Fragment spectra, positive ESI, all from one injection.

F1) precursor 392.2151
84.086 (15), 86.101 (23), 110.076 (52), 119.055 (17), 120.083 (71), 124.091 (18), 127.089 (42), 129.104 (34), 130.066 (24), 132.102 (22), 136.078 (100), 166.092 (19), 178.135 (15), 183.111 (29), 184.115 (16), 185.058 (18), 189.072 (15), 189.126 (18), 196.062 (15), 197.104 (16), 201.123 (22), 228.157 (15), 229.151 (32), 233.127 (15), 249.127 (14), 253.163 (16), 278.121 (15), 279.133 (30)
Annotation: Ion formula probably C20H30N3O5+. This scan alone may not settle the call. Some main peaks are unassigned, so the spectrum may be mixed. Observed at 190 s.

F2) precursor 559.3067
86.100 (11), 101.077 (6), 102.056 (7, C4H8NO2+), 110.074 (8), 120.081 (8, C8H10N+), 129.105 (19), 136.076 (7, C8H10NO+), 173.132 (8, C13H17+), 185.091 (9, C8H13N2O3+), 187.113 (6), 197.127 (22), 201.122 (100, C9H17N2O3+), 202.125 (9), 213.161 (8, C11H21N2O2+), 215.139 (17, C10H19N2O3+), 228.137 (7, C15H18NO+), 229.118 (28), 242.151 (9), 243.134 (11), 244.161 (7), 246.148 (7, C15H20NO2+), 313.182 (14, C9H25N6O6+), 315.172 (6), 329.178 (9), 342.204 (6), 357.174 (34), 358.169 (6), 380.194 (8)
Annotation: Ion formula probably C24H43N6O9+. This scan alone may not settle the call. Observed at 193 s.

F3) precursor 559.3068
86.101 (4), 101.074 (8), 102.056 (4), 110.073 (5), 120.086 (4), 129.102 (5, C6H13N2O+), 141.104 (7), 171.078 (5), 196.146 (4), 197.130 (14), 201.125 (100), 202.125 (11), 214.156 (10), 215.139 (5, C10H19N2O3+), 224.140 (6), 225.122 (9, C11H17N2O3+), 229.118 (27), 229.157 (5, C16H21O+), 242.149 (12, C11H20N3O3+), 246.143 (10, C10H20N3O4+), 313.185 (10), 331.199 (5), 339.161 (4), 357.174 (29), 358.170 (6, C14H24N5O6+)
Annotation: C24H43N6O9+; most likely C24H42N6O9 as [M+H]+. No structure assigned. Observed at 198 s.

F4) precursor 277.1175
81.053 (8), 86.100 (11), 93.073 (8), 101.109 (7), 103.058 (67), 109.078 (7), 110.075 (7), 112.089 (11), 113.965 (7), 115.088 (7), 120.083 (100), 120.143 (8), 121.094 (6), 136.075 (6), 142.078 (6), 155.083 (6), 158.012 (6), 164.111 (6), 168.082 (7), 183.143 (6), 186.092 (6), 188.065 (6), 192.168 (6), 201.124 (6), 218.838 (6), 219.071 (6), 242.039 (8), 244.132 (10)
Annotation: C14H17N2O4+; most likely C14H16N2O4 as [M+H]+. No structure assigned. Some main peaks are unassigned, so the spectrum may be mixed. Observed at 198 s.

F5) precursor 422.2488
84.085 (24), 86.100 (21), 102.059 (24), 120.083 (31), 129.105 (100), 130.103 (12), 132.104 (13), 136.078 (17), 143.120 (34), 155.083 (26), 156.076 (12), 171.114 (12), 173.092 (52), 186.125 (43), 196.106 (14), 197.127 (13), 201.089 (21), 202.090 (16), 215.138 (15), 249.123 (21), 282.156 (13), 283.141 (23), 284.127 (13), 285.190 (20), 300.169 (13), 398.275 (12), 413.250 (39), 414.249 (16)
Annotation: Ion formula probably C18H36N3O8+. The call may need more than this one scan. Some main peaks are unassigned, so the spectrum may be mixed. Observed at 200 s.

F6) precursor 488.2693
84.049 (17), 86.101 (15), 98.029 (9), 102.055 (10, C4H8NO2+), 110.073 (23), 120.084 (29), 129.105 (22), 132.105 (9), 141.102 (16, C7H13N2O+), 155.088 (9), 156.105 (10), 157.135 (7), 166.092 (14), 170.116 (8), 173.131 (10, C13H17+), 181.065 (13, C13H9O+), 185.057 (8), 197.127 (29, C10H17N2O2+), 201.122 (100, C9H17N2O3+), 217.081 (53, C8H13N2O5+), 226.080 (11, C9H12N3O4+), 242.151 (39), 243.137 (12, C16H19O2+), 244.093 (17, C9H14N3O5+), 245.075 (19, C9H13N2O6+), 255.137 (9, C17H19O2+), 302.142 (10), 312.134 (8)
Annotation: C21H38N5O8+; most likely C21H37N5O8 as [M+H]+. No structure assigned. This scan alone may not settle the call. Observed at 201 s.

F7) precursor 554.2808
86.100 (20), 110.075 (23), 115.090 (20), 116.071 (21, C5H10NO2+), 120.087 (13), 129.104 (39), 130.089 (16), 136.077 (27), 143.082 (23, C6H11N2O2+), 145.059 (13, C5H9N2O3+), 161.091 (18, C6H13N2O3+), 166.087 (23, C9H12NO2+), 171.121 (13), 173.128 (100, C8H17N2O2+), 187.071 (14, C7H11N2O4+), 188.070 (14, C11H10NO2+), 189.088 (46), 201.125 (64), 227.099 (12), 249.121 (30), 255.152 (16), 263.135 (13, C9H19N4O5+), 267.133 (27, C13H19N2O4+), 270.144 (17, C12H20N3O4+), 318.141 (25, C11H20N5O6+), 355.243 (13, C15H35N2O7+), 371.194 (17), 484.322 (13)
Annotation: Ion formula probably C25H40N5O9+. This scan alone may not settle the call. Observed at 201 s.
Chance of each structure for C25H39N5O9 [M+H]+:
- CC(C)CC(NC(=O)C(NC(=O)C(Cc1ccc(O)cc1)NC(=O)C(N)CO)C(C)O)C(=O)NC(C)C(=O)O: 5%
- CC(C)C(NC(=O)C(NC(=O)C(N)CO)C(C)O)C(=O)NC(C(=O)NC(Cc1ccccc1)C(=O)O)C(C)O (in silico): 4%
- CC(C)CC(NC(=O)C(CO)NC(=O)C(N)Cc1ccccc1)C(=O)NC(CO)C(=O)NC(C(=O)O)C(C)O: 3%
- none of these: 88%

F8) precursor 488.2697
86.100 (41), 110.074 (26), 120.082 (28), 129.068 (14), 129.105 (33), 132.103 (13, C6H14NO2+), 133.064 (20, C9H9O+), 141.103 (28), 143.119 (16), 156.102 (11, C8H14NO2+), 157.061 (14, C6H9N2O3+), 171.113 (21, C8H15N2O2+), 173.127 (13, C8H17N2O2+), 181.060 (13, C8H9N2O3+), 183.110 (17), 197.128 (48, C10H17N2O2+), 199.082 (11), 199.104 (12, C4H15N4O5+), 199.182 (11, C11H23N2O+), 201.125 (100), 215.143 (21, C15H19O+), 217.081 (28, C8H13N2O5+), 229.119 (14, C10H17N2O4+), 240.129 (14, C6H18N5O5+), 242.147 (63, C11H20N3O3+), 243.139 (16, C16H19O2+), 244.091 (27, C9H14N3O5+), 258.145 (11, C11H20N3O4+)
Annotation: C21H38N5O8+; most likely C21H37N5O8 as [M+H]+. No structure assigned. Observed at 202 s.

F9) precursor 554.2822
86.099 (15), 104.058 (15), 116.073 (18), 120.080 (24, C8H10N+), 129.103 (22), 136.078 (18), 143.083 (17), 161.090 (50), 166.086 (32, C9H12NO2+), 171.081 (12, C12H11O+), 173.129 (100, C8H17N2O2+), 183.078 (13), 183.110 (25), 185.095 (11, C13H13O+), 189.088 (57, C7H13N2O4+), 201.124 (71, C9H17N2O3+), 202.125 (19), 229.124 (13), 229.155 (27, C11H21N2O3+), 249.121 (13), 258.145 (25), 267.134 (53, C13H19N2O4+), 270.147 (23, C17H20NO2+), 272.150 (14), 318.143 (40, C16H20N3O4+), 336.156 (19, C16H22N3O5+), 354.163 (24), 438.201 (12, C24H28N3O5+)
Annotation: C25H40N5O9+; most likely C25H39N5O9 as [M+H]+. No structure assigned. Observed at 203 s.

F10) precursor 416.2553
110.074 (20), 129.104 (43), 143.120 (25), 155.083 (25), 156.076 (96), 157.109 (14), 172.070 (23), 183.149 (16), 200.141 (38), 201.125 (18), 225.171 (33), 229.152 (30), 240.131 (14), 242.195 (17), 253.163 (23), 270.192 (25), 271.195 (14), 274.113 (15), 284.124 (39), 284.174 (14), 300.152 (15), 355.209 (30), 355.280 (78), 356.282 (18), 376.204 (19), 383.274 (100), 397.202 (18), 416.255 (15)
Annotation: Small ions: 172.070 C6H10N3O3+. Observed at 203 s.

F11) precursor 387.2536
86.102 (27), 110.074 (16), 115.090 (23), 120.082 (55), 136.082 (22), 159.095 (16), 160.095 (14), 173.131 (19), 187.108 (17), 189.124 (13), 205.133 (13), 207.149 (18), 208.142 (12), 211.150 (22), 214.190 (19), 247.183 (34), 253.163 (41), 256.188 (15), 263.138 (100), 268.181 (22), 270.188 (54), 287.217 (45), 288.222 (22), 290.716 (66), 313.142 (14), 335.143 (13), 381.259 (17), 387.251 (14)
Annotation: No confident match or formula. Observed at 203 s.

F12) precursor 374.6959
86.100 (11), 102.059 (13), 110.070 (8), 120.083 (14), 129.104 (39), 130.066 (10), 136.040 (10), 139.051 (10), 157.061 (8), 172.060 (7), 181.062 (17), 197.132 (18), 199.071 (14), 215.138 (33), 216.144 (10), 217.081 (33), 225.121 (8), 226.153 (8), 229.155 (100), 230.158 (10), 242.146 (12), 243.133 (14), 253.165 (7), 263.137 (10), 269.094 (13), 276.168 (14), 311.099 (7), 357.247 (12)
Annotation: Small ions: 130.066 C9H8N+. Observed at 203 s.

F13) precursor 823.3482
187.071 (25), 201.125 (20), 229.118 (15), 263.105 (11), 280.126 (15), 284.195 (9, C14H26N3O3+), 286.137 (34), 316.112 (20), 374.135 (10), 387.195 (10), 391.162 (21), 409.168 (26), 410.171 (9), 415.178 (27), 430.150 (9), 544.221 (52), 578.200 (10), 595.231 (19), 596.238 (12), 613.247 (9), 641.229 (16), 658.277 (8), 659.257 (22), 788.313 (12, C35H46N7O14+ (H2O + NH3 lost)), 805.330 (11, C35H49N8O14+ (H2O lost)), 806.319 (20, C35H48N7O15+ (NH3 lost)), 807.335 (14), 823.346 (100, precursor)
Annotation: Ion formula probably C35H51N8O15+. This scan alone may not settle the call. Observed at 205 s.
Chance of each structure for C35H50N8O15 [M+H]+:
- CC(C)CC(NC(=O)C(N)CC(=O)O)C(=O)NCC(=O)NC(CCC(=O)O)C(=O)NC(CCC(=O)O)C(=O)NC(CC(N)=O)C(=O)NC(Cc1ccccc1)C(=O)O: 12%
- none of these: 88%

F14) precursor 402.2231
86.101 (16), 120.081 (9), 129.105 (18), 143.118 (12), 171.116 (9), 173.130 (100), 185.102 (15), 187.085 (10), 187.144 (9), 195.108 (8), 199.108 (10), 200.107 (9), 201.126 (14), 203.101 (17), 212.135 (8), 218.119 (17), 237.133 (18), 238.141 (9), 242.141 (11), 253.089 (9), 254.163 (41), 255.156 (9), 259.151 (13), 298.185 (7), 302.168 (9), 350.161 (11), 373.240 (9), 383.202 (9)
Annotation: Ion formula probably C18H32N3O7+. This scan alone may not settle the call. Observed at 206 s.

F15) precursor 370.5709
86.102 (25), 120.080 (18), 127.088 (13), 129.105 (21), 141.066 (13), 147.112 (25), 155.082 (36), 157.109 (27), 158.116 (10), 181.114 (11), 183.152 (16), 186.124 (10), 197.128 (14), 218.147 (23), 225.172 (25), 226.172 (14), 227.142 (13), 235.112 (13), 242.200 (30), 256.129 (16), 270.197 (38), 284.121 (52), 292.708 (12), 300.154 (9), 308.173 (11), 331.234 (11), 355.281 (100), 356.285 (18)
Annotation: Small ions: 127.088 C6H11N2O+, 120.080 C8H10N+. Often a marker: 120.080 (phenylalanine immonium); isomers are possible. Observed at 212 s.

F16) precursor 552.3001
86.100 (54), 120.082 (11), 129.104 (26), 130.088 (26), 145.060 (16, C5H9N2O3+), 147.114 (40), 155.084 (22), 157.108 (15, C6H13N4O+), 199.181 (18, C11H23N2O+), 201.126 (12), 215.140 (33, C10H19N2O3+), 218.149 (62, C9H20N3O3+), 225.168 (25), 229.154 (12, C11H21N2O3+), 230.149 (22, C10H20N3O3+), 253.165 (21), 258.143 (100, C11H20N3O4+), 284.123 (43, C12H18N3O5+), 295.161 (16, C10H23N4O6+), 297.162 (13, C23H21+), 343.228 (19), 366.250 (19), 383.275 (23), 397.208 (14, C18H29N4O6+), 468.365 (35), 479.332 (18), 496.359 (60), 497.357 (15)
Annotation: Ion formula probably C26H42N5O8+. Observed at 213 s.

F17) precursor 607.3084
120.082 (65), 157.133 (65, C8H17N2O+), 177.102 (68, C10H13N2O+), 178.103 (12), 185.127 (76, C9H17N2O2+), 187.142 (12), 201.087 (96), 205.097 (63, C11H13N2O2+), 215.133 (13), 219.097 (39), 242.149 (100, C11H20N3O3+), 243.152 (13), 249.125 (28), 250.127 (13), 263.139 (26, C14H19N2O3+), 277.116 (20), 300.165 (13), 302.139 (12), 330.140 (12, C12H20N5O6+), 334.139 (23, C16H20N3O5+), 361.222 (54), 362.233 (12), 405.179 (22, C19H25N4O6+), 406.180 (11), 423.181 (13), 447.221 (18), 518.262 (15, C25H36N5O7+ (C3H7NO2 lost)), 607.299 (14)
Annotation: C28H43N6O9+; most likely C28H42N6O9 as [M+H]+. No structure assigned. Observed at 214 s.
Chance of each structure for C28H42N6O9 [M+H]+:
- CC(C)CC(NC(=O)C(C)N)C(=O)NCC(=O)NC(Cc1ccccc1)C(=O)NC(CCC(=O)O)C(=O)NC(C)C(=O)O (in silico): 11%
- none of these: 89%

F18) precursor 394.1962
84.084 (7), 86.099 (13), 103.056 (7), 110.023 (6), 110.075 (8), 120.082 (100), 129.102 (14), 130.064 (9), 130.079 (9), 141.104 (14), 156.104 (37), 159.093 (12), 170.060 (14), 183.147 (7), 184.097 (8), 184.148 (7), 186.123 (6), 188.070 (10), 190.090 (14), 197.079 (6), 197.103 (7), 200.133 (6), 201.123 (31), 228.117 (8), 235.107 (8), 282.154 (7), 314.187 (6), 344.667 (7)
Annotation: C19H28N3O6+; most likely C19H27N3O6 as [M+H]+. No structure assigned. Observed at 216 s.

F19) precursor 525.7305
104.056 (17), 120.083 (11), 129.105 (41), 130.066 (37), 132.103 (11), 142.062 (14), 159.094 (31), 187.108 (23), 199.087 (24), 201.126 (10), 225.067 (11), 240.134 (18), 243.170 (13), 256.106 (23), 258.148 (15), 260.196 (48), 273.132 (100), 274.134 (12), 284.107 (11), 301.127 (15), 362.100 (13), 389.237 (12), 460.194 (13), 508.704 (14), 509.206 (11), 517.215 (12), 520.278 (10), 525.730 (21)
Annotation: Precursor loses NH3 to 508.704. Small ions: 132.103 C6H14NO2+. Observed at 220 s.

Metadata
Sample origin: Homo sapiens
Instrument: maXis
Extract: ethyl acetate and methanol
Clinical group: cystic fibrosis
Material: sputum
Method: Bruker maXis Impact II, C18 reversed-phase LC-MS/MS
Study: Longitudinal CF Sputum Samples
